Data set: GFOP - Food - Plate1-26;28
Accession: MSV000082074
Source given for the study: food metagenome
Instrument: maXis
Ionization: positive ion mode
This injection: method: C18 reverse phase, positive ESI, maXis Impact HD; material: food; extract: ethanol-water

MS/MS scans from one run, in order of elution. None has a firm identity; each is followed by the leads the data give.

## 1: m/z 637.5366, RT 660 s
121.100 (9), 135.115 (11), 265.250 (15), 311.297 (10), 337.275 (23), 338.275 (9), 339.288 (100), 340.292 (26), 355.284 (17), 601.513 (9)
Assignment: Tentative composition C39H73O6+.
Peak assignments: 121.100 C9H13+; 135.115 C10H15+; 265.250 C18H33O+; 311.297 C20H39O2+; 337.275 C21H37O3+; 339.288 C21H39O3+; 355.284 C21H39O4+; 601.513 C39H69O4+ (loss of 2 H2O)

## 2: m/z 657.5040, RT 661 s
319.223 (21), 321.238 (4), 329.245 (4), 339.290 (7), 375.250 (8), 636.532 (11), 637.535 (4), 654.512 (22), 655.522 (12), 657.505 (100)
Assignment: Composition C39H70NaO6+; not identified further. Class: Glycerolipids.
Peak assignments: 321.238 C18H34NaO3+; 657.505 C39H70NaO6+ (precursor)

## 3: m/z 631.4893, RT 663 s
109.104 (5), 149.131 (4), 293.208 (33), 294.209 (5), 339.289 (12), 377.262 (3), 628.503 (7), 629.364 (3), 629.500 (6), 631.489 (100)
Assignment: C37H68NaO6+; most likely C37H68O6 as [M+Na]+. No structure assigned. A better scan would help confirm this.
Peak assignments: 377.262 C21H38NaO4+; 631.489 C37H68NaO6+ (precursor)

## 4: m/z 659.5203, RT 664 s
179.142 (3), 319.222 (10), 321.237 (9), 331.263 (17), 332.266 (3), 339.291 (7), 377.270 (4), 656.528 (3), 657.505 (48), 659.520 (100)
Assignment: Composition C39H72NaO6+; not identified further.

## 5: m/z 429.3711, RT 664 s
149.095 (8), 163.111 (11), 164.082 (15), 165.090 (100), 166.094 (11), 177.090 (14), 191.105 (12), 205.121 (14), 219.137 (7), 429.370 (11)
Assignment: C29H49O2+; most likely C29H48O2 as [M+H]+. No structure assigned.
Possible structures for C29H48O2 [M+H]+ (probability): 0.30 C=C(C)CCCC(C)CCCC(C)CCCC1(C)CCc2c(C)c(O)c(C)c(C)c2O1; 0.03 C=C(C)C(CCC(C)CCCC(C)C)CCC1(C)CCc2c(C)c(O)c(C)c(C)c2O1; 0.67 not listed
Peak assignments: 149.095 C10H13O+; 163.111 C11H15O+; 165.090 C10H13O2+; 177.090 C11H13O2+; 191.105 C12H15O2+; 205.121 C13H17O2+; 219.137 C14H19O2+; 429.370 C29H49O2+ (precursor)

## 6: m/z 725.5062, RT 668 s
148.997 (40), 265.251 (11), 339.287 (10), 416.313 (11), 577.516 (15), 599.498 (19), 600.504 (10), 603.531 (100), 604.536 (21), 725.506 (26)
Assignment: C41H74O8P+; most likely C41H73O8P as [M+H]+. No structure assigned. A better scan would help confirm this.
Possible structures for C41H73O8P [M+H]+ (probability): 0.30 CCCCCC=CCC=CCCCCCCCC(=O)OCC(COP(=O)(O)OCC)OC(=O)CCCCCCCC=CCC=CCCCCC; 0.06 CCC=CCC=CCC=CCCCCCCCCCC(=O)OC(COC(=O)CCCCCCCC=CCCCCCC)COP(=O)(O)OCC; 0.64 not listed
Peak assignments: 265.251 C18H33O+; 339.287 C21H39O3+; 725.506 C41H74O8P+ (precursor)

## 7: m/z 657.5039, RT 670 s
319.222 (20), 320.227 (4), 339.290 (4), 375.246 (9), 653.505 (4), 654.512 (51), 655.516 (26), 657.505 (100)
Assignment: Composition C39H70NaO6+; not identified further.

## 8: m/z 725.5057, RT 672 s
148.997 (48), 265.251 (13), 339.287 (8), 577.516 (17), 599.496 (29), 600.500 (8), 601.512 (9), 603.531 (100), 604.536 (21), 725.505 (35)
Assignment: C41H74O8P+; most likely C41H73O8P as [M+H]+. No structure assigned. A better scan would help confirm this.
Possible structures for C41H73O8P [M+H]+ (probability): 0.30 CCCCCC=CCC=CCCCCCCCC(=O)OCC(COP(=O)(O)OCC)OC(=O)CCCCCCCC=CCC=CCCCCC; 0.06 CCC=CCC=CCC=CCCCCCCCCCC(=O)OC(COC(=O)CCCCCCCC=CCCCCCC)COP(=O)(O)OCC; 0.64 not listed
Peak assignments: 265.251 C18H33O+; 339.287 C21H39O3+; 725.505 C41H74O8P+ (precursor)
